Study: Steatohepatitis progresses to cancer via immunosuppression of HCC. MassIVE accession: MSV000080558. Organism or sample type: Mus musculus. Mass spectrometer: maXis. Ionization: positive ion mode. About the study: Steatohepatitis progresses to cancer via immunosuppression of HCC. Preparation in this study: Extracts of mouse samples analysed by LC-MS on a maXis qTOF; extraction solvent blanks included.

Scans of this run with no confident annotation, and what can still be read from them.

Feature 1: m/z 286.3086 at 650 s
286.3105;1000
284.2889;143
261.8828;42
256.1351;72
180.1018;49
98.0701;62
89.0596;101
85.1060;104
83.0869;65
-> Ion formula probably C18H40NO+. A better scan would help confirm this.

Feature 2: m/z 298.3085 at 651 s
298.3076;1000 "C19H40NO+ precursor"
258.2639;14
257.2656;67
256.2616;599 "C16H34NO+ (loss of C3H6)"
-> Ion C19H40NO+, likely [M+H]+ of C19H39NO; structure open. A better scan would help confirm this.
Chance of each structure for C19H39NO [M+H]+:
0.30 Palmitoylisopropylamide, CCCCCCCCCCCCCCCC(=O)NC(C)C
0.03 Hexadecanoic acid propylamide, CCCCCCCCCCCCCCCC(=O)NCCC
0.67 other

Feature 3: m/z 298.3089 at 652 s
298.3087;1000 "C19H40NO+ precursor"
257.2661;96
256.2612;730 "C16H34NO+ (loss of C3H6)"
179.1374;15
171.1183;16
116.1068;24
-> Ion C19H40NO+, likely [M+H]+ of C19H39NO; structure open. Likely class: Fatty Acyls. A better scan would help confirm this.
Chance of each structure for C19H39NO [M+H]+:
0.30 Palmitoylisopropylamide, CCCCCCCCCCCCCCCC(=O)NC(C)C
0.03 Hexadecanoic acid propylamide, CCCCCCCCCCCCCCCC(=O)NCCC
0.67 other

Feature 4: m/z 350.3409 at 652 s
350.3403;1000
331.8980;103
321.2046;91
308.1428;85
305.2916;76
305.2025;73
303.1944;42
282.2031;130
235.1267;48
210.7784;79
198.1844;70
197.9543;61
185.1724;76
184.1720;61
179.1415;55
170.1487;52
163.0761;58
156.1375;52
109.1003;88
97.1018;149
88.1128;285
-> Ion formula probably C23H44NO+.

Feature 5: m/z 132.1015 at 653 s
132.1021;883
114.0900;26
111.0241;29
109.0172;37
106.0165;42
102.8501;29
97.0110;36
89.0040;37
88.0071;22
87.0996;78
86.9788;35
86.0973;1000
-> The ion is C6H14NO2+. A better scan would help confirm this.

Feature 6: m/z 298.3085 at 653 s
298.3092;1000 "C19H40NO+ precursor"
296.2417;23
257.2657;79
257.2182;18
256.2629;853 "C16H34NO+ (loss of C3H6)"
255.9730;22
182.9677;19
83.0850;19
-> Ion C19H40NO+, likely [M+H]+ of C19H39NO; structure open. A better scan would help confirm this.
Chance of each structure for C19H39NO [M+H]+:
0.30 Palmitoylisopropylamide, CCCCCCCCCCCCCCCC(=O)NC(C)C
0.03 Hexadecanoic acid propylamide, CCCCCCCCCCCCCCCC(=O)NCCC
0.67 other

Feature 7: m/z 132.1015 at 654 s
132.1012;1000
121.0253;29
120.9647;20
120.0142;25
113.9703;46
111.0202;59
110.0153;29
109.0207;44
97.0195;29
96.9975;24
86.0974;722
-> The ion is C6H14NO2+. A better scan would help confirm this.

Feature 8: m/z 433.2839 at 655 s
433.2839;1000 "C28H37N2O2+ precursor"
431.3848;80
431.3125;302
418.2607;111 "C27H34N2O2+•"
417.2536;212 "C27H33N2O2+ (loss of CH4)"
416.2608;127
390.3022;62
377.2308;70 "C25H31NO2+•"
375.2033;275 "C24H27N2O2+ (loss of C4H10)"
372.1970;90
347.8075;59
232.1523;73
231.1484;235 "C14H19N2O+"
217.1473;92
216.1378;315 "C14H18NO+"
214.1219;96 "C14H16NO+"
203.1190;141
188.1049;104 "C12H14NO+"
152.0816;93 "C9H12O2+•"
151.0749;617 "C9H11O2+"
142.9875;68
123.0447;78
-> Likely CCOc1ccc2c(c1)C(C)=CC(C)(C)N2c1cc(OCC)cc2c1NC(C)(C)C=C2C (C28H36N2O2, [M+H]+). Likely class: Quinolines and derivatives. A better scan would help confirm this.
Chance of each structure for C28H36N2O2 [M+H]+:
0.75 CCOc1ccc2c(c1)C(C)=CC(C)(C)N2c1cc(OCC)cc2c1NC(C)(C)C=C2C
0.25 other

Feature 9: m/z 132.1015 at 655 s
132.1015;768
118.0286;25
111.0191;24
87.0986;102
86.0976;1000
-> The ion is C6H14NO2+. A better scan would help confirm this.

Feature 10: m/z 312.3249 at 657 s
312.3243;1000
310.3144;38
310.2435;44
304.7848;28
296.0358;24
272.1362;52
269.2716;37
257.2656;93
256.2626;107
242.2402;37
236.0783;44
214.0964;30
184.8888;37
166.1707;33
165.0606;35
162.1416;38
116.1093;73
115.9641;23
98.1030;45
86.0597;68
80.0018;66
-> Ion C20H42NO+, likely [M+H]+ of C20H41NO; structure open.

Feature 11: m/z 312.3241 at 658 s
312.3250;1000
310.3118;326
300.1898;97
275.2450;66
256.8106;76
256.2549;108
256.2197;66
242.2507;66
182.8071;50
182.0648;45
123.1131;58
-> Ion formula probably C20H42NO+. A better scan would help confirm this.

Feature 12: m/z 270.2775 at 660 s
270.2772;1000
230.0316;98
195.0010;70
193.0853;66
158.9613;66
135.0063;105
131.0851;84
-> Ion formula probably C17H36NO+. A better scan would help confirm this.

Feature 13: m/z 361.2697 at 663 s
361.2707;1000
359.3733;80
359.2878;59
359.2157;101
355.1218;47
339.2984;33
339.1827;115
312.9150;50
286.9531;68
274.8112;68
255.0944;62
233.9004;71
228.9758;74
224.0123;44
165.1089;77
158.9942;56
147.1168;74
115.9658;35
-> Ion formula probably C23H37O3+. Possibly formed in the source.

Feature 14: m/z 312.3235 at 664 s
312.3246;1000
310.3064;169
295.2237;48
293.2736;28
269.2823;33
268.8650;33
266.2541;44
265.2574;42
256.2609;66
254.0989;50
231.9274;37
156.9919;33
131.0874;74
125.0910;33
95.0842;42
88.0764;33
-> Ion formula probably C20H42NO+. A better scan would help confirm this.

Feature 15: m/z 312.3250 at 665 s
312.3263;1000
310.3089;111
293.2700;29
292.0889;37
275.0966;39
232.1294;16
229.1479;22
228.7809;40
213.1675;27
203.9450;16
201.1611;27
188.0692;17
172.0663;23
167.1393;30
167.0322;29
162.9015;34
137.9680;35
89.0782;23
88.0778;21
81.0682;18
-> Ion formula probably C20H42NO+.

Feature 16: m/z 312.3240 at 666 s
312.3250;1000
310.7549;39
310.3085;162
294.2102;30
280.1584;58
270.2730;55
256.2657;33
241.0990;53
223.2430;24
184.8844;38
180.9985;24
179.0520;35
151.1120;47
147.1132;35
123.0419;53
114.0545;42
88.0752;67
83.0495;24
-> Ion formula probably C20H42NO+. A better scan would help confirm this.

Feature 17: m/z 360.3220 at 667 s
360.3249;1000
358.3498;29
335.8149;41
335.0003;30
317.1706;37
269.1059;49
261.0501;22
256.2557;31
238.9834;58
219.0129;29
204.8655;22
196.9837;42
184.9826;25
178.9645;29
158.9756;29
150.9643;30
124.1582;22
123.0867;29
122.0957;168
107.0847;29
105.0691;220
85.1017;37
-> The ion is C24H42NO+. A better scan would help confirm this.

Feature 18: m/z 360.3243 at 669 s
360.3248;1000 "C24H42NO+ precursor"
322.2552;27
256.2581;17
240.9742;20
238.9755;30
217.1185;24
208.9699;15
205.8978;23
191.0602;35
180.9614;31
159.9652;15
157.0554;24
138.1238;17
135.9712;32
122.0956;275 "C8H12N+"
109.1015;25 "C8H13+"
107.0775;18
106.0728;32
105.0702;252 "C8H9+"
105.0434;24
85.1032;23
83.0876;35
-> [M+H]+ of C24H41NO; probably C16 0 N-Acyl 2-phenylethylamine, CCCCCCCCCCCCCCCC(=O)NCCc1ccccc1 or a near isomer.
Chance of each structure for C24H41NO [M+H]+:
0.41 C16 0 N-Acyl 2-phenylethylamine, CCCCCCCCCCCCCCCC(=O)NCCc1ccccc1
0.59 other

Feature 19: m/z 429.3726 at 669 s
429.3781;53
427.3946;42
427.3550;83
418.2542;80
416.2560;35
409.3448;35
377.2271;70
375.2068;222
372.1898;38
333.1547;35
231.1480;88
216.1334;278
214.1195;57
205.1187;89
203.1192;76
202.1216;47
188.1050;172
187.0951;42
173.0819;33
172.0729;33
166.0924;120
165.0904;1000 "C10H13O2+"
-> The ion is C29H49O2+. A better scan would help confirm this.

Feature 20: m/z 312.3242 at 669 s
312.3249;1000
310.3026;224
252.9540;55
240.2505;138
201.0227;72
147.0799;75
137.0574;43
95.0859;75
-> Ion formula probably C20H42NO+. A better scan would help confirm this.

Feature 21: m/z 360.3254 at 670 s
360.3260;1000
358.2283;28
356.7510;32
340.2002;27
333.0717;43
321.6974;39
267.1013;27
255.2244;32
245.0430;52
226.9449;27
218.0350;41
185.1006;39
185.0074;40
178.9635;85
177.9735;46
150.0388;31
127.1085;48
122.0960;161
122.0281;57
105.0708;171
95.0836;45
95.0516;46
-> The ion is C24H42NO+.

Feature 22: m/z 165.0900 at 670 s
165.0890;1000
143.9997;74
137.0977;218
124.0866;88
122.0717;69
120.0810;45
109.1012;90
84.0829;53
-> By mass alone: 120.0810 C8H10N+, 109.1012 C8H13+. Commonly read as 120.0810 (phenylalanine immonium), though other structures fit.
